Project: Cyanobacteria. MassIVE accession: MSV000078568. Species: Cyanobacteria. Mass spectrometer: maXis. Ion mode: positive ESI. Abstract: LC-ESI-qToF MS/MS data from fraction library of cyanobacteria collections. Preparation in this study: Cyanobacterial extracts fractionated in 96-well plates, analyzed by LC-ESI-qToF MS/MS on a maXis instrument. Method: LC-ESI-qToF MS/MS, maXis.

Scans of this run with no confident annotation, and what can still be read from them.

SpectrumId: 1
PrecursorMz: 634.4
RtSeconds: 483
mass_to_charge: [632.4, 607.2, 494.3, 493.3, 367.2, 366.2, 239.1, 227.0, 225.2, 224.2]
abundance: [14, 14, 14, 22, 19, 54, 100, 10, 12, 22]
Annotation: Best ion formula, uncertain: C29H64NO13+. This spectrum alone may not be enough to confirm it.

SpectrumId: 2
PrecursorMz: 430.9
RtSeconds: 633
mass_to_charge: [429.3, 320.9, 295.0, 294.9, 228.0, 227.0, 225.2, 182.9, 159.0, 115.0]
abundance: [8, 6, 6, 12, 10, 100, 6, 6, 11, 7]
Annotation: Reads as inorganic or metal-containing ion. (p = 0.80)

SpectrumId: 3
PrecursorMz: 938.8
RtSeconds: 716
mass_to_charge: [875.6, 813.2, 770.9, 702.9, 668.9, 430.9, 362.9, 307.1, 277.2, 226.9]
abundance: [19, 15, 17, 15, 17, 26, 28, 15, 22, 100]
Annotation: Best ion formula, uncertain: C60H108NO6+.

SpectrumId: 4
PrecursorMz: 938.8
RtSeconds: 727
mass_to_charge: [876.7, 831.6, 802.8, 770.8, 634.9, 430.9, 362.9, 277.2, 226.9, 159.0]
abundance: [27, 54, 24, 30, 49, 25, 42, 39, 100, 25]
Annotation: Best ion formula, uncertain: C60H108NO6+.
